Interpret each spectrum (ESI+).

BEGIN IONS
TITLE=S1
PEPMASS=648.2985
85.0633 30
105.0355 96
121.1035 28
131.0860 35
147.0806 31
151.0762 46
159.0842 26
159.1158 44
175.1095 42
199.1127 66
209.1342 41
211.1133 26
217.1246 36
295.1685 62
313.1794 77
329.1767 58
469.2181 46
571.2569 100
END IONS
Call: The ion is C33H46NO12+. A better scan would help confirm this. Observed at 4.3 min.

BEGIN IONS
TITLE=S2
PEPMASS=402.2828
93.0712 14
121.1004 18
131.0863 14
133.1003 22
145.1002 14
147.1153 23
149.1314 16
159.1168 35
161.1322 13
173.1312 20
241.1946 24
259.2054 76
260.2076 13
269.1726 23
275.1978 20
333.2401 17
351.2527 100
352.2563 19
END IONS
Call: C21H40NO6+; most likely C21H36O6 as [M+NH4]+. No structure assigned. Estimated probability 0.98. Observed at 4.3 min.
Annotated peaks: 269.1726 = C15H25O4+ | 259.2054 = C18H27O+ | 241.1946 = C18H25+ | 173.1312 = C13H17+ | 149.1314 = C11H17+

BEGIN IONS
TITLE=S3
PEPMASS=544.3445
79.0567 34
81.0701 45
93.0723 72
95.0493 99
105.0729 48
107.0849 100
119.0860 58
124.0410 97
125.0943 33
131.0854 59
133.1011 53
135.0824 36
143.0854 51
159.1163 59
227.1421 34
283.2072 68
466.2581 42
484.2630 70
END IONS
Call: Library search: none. No confident formula. Fragments with one fitting formula: 143.0854 C11H11+, 131.0854 C10H11+, 119.0860 C9H11+, 107.0849 C8H11+, 95.0493 C6H7O+, 81.0701 C6H9+. Observed at 4.3 min.

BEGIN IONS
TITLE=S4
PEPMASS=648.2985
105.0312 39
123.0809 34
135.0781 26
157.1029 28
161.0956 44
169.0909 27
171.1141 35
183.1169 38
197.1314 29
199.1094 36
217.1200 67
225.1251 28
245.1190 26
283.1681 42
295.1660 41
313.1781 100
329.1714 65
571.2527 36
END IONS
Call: The ion is C33H46NO12+. A better scan would help confirm this. Observed at 4.4 min.

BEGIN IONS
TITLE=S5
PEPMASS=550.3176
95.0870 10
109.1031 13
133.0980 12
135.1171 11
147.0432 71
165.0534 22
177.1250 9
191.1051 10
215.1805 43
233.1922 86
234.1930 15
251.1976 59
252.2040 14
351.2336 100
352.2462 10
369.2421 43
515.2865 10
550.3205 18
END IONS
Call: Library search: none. No confident formula. Observed at 4.4 min.

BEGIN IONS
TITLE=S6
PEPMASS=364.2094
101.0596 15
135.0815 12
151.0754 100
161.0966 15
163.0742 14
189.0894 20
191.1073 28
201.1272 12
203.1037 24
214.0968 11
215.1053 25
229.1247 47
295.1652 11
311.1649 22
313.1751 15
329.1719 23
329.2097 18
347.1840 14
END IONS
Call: C20H30NO5+; most likely C20H26O5 as [M+NH4]+. No structure assigned. Estimated probability 0.79. Observed at 4.4 min.
Annotated peaks: 347.1840 = C20H27O5+ (NH3 lost) | 329.1719 = C20H25O4+ (H2O + NH3 lost) | 311.1649 = C20H23O3+ (2 H2O + NH3 lost) | 215.1053 = C14H15O2+ | 201.1272 = C14H17O+ | 191.1073 = C12H15O2+ | 189.0894 = C12H13O2+ | 163.0742 = C10H11O2+ | 161.0966 = C11H13O+ | 151.0754 = C9H11O2+ | 101.0596 = C5H9O2+

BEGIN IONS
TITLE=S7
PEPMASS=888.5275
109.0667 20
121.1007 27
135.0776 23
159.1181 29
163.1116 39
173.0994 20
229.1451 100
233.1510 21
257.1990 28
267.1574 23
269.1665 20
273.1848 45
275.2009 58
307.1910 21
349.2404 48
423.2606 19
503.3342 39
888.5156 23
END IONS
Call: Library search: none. No confident formula. Fragments with one fitting formula: 163.1116 C11H15O+. Observed at 4.4 min.

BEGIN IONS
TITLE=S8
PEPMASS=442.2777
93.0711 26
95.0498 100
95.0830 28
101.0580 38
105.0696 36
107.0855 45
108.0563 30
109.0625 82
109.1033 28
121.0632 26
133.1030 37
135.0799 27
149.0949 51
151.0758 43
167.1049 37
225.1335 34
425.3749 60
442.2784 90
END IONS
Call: The ion is C23H40NO7+. Observed at 4.4 min.

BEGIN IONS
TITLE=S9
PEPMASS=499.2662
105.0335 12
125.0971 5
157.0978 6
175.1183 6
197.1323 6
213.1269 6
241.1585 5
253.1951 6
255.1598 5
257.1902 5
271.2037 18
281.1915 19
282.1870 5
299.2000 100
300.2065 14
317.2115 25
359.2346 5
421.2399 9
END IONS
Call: C29H39O7+; most likely C29H38O7 as [M+H]+. No structure assigned. Estimated probability 0.77. Observed at 4.4 min.
Annotated peaks: 359.2346 = C26H31O+ | 317.2115 = C20H29O3+ | 300.2065 = C20H28O2+• | 299.2000 = C20H27O2+ | 271.2037 = C19H27O+ | 257.1902 = C18H25O+ | 255.1598 = C14H23O4+ | 253.1951 = C19H25+ | 241.1585 = C17H21O+ | 213.1269 = C15H17O+ | 197.1323 = C15H17+ | 105.0335 = C7H5O+

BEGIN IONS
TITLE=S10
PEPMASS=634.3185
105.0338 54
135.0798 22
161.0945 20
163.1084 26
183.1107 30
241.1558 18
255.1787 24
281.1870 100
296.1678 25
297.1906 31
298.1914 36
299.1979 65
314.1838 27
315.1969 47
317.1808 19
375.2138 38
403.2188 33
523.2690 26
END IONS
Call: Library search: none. No confident formula. Observed at 4.5 min.

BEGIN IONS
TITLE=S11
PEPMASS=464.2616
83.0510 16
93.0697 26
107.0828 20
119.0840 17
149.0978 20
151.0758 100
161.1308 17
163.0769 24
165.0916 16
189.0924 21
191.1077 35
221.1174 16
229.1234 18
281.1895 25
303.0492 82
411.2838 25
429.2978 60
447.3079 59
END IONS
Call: Ion formula probably C25H38NO7+. Much of the strong signal is not assigned to this ion. Observed at 4.5 min.

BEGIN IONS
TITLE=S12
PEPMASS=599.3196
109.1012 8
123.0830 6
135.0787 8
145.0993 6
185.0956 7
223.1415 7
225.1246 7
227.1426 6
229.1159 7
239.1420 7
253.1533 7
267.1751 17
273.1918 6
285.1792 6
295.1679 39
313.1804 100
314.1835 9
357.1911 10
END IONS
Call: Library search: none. No confident formula. Fragments with one fitting formula: 109.1012 C8H13+. Observed at 4.5 min.

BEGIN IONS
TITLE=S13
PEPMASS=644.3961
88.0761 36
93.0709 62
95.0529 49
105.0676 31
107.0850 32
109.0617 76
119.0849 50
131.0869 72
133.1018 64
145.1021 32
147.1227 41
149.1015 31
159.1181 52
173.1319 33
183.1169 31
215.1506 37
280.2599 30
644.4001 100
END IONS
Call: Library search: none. No confident formula. Fragments with one fitting formula: 173.1319 C13H17+, 119.0849 C9H11+, 107.0850 C8H11+, 88.0761 C4H10NO+. Observed at 4.6 min.

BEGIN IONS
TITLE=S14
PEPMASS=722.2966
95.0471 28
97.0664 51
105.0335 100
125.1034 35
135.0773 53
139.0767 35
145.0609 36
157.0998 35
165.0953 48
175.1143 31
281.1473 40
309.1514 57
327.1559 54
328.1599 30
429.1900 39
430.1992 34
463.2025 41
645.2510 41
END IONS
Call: Ion formula probably C35H48NO15+. Observed at 4.6 min.

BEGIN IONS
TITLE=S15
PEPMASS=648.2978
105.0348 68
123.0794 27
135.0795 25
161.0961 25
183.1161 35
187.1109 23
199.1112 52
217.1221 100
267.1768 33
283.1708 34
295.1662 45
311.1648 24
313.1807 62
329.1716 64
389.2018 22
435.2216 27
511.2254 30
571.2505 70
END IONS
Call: C33H46NO12+; most likely C33H42O12 as [M+NH4]+. No structure assigned. Estimated probability 0.79. Observed at 4.6 min.
Annotated peaks: 571.2505 = C31H39O10+ (C2H7NO2 lost) | 435.2216 = C20H35O10+ | 389.2018 = C15H33O11+ | 313.1807 = C20H25O3+ | 311.1648 = C20H23O3+ | 217.1221 = C14H17O2+ | 199.1112 = C14H15O+ | 187.1109 = C13H15O+ | 183.1161 = C14H15+ | 161.0961 = C11H13O+ | 135.0795 = C9H11O+ | 123.0794 = C8H11O+
Chance of each structure for C33H42O12 [M+NH4]+: 18% CC(=O)OC1CC2(O)C(OC(=O)c3ccccc3)C3C4(OC(C)=O)COC4CC(O)C3(C)C(O)C(OC(C)=O)C(=C1C)C2(C)C | 9% Trigonosin D, C=C(C)C1(OC(=O)c2ccccc2)C(OC(C)=O)C(C)C2(O)C(C(OC(C)=O)C3(C)OC4(C(O)C(C)CC24)C3O)C1OC(C)=O | 73% none of these

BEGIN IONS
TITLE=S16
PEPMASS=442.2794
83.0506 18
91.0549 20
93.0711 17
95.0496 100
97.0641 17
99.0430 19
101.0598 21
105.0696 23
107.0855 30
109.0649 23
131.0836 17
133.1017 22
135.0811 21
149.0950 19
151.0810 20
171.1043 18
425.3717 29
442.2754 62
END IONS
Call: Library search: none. No confident formula. Fragments with one fitting formula: 135.0811 C9H11O+, 109.0649 C7H9O+, 107.0855 C8H11+, 105.0696 C8H9+, 101.0598 C5H9O2+, 95.0496 C6H7O+, 91.0549 C7H7+. Observed at 4.6 min.

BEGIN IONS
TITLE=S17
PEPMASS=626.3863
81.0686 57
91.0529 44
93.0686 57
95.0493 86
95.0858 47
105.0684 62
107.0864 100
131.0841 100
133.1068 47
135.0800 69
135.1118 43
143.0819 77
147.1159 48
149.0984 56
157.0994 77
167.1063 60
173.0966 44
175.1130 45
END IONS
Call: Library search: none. No confident formula. Fragments with one fitting formula: 95.0858 C7H11+, 95.0493 C6H7O+. Observed at 4.6 min.

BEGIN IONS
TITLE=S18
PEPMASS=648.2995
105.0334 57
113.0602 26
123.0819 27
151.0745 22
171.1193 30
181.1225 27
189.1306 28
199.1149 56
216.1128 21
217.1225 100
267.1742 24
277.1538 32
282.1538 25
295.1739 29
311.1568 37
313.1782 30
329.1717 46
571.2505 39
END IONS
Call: The ion is C33H46NO12+. A better scan would help confirm this. Estimated probability 0.94. Observed at 4.6 min.
Annotated peaks: 571.2505 = C31H39O10+ (C2H7NO2 lost) | 313.1782 = C20H25O3+ | 295.1739 = C13H27O7+ | 282.1538 = C11H24NO7+ | 267.1742 = C19H23O+ | 217.1225 = C14H17O2+ | 216.1128 = C14H16O2+• | 181.1225 = C11H17O2+ | 151.0745 = C9H11O2+ | 113.0602 = C6H9O2+ | 105.0334 = C7H5O+

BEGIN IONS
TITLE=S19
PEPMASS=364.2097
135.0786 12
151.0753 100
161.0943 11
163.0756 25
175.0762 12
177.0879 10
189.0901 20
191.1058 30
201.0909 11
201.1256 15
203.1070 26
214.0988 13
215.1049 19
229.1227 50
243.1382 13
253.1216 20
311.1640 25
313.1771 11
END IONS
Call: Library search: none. Ranked ion formulas (unconfirmed): C20H30NO5+ 0.69. Assuming C20H30NO5+: peaks explained: 311.1640 C20H23O3+, 253.1216 C17H17O2+, 243.1382 C16H19O2+, 229.1227 C15H17O2+, 215.1049 C14H15O2+, 203.1070 C13H15O2+, 201.1256 C14H17O+, 201.0909 C13H13O2+, 191.1058 C12H15O2+, 189.0901 C12H13O2+, 163.0756 C10H11O2+, 151.0753 C9H11O2+. Observed at 4.7 min.

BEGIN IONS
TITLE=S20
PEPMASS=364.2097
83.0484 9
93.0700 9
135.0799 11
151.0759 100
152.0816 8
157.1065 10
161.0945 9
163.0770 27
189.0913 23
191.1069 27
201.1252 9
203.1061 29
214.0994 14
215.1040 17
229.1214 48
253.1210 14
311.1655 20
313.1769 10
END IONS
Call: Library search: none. No confident formula. Fragments with one fitting formula: 151.0759 C9H11O2+, 93.0700 C7H9+. Observed at 4.7 min.

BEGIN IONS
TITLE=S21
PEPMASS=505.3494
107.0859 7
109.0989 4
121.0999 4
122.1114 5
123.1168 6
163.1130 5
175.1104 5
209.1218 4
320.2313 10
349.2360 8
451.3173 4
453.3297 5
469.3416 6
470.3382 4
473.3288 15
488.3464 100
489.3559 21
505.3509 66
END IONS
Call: Ion formula probably C30H49O6+. Estimated probability 0.56. Observed at 4.7 min.
Annotated peaks: 505.3509 = C30H49O6+ (precursor) | 488.3464 = C30H48O5+• | 349.2360 = C21H33O4+ | 175.1104 = C12H15O+ | 123.1168 = C9H15+ | 107.0859 = C8H11+

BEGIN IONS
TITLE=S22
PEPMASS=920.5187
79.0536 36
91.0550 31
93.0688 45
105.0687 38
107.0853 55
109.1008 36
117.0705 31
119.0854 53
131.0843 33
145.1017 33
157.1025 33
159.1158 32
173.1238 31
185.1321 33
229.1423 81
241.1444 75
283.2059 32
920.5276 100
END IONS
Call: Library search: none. No confident formula. Fragments with one fitting formula: 131.0843 C10H11+, 119.0854 C9H11+, 117.0705 C9H9+, 109.1008 C8H13+, 107.0853 C8H11+, 105.0687 C8H9+, 93.0688 C7H9+, 91.0550 C7H7+, 79.0536 C6H7+. Observed at 4.8 min.

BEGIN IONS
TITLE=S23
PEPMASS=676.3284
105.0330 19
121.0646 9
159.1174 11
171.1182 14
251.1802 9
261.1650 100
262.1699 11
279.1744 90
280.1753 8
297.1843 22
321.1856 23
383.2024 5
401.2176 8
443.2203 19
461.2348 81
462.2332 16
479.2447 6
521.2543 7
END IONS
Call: C35H50NO12+; most likely C35H46O12 as [M+NH4]+. No structure assigned. Estimated probability 0.92. Observed at 4.8 min.
Annotated peaks: 462.2332 = C21H36NO10+ | 461.2348 = C22H37O10+ | 401.2176 = C20H33O8+ | 321.1856 = C22H25O2+ | 297.1843 = C20H25O2+ | 279.1744 = C20H23O+ | 251.1802 = C19H23+ | 121.0646 = C8H9O+ | 105.0330 = C7H5O+

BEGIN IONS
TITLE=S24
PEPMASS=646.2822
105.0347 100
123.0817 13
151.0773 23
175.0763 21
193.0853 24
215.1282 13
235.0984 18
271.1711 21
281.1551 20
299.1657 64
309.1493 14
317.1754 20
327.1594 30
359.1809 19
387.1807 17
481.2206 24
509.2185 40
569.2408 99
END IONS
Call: The ion is C33H44NO12+. Observed at 4.8 min.

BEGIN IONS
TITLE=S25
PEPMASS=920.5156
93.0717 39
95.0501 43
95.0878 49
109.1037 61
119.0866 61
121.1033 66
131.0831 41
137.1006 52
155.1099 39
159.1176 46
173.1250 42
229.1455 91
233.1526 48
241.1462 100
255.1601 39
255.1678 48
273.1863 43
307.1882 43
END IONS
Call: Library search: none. No confident formula. Observed at 4.8 min.

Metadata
Source given for the study: eudicotyledons
MS platform: Maxis II q-TOF
Study design: Untargeted LC-MS/MS profiling of various Euphorbia species and plant parts (stems, trunks, pools) with QC and solvent blank runs. The design compares species, with no intervention.
Preparation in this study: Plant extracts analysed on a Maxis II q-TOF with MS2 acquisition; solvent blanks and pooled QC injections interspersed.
Data set: Various plant parts
Tags: Euphorbia, LC-MS
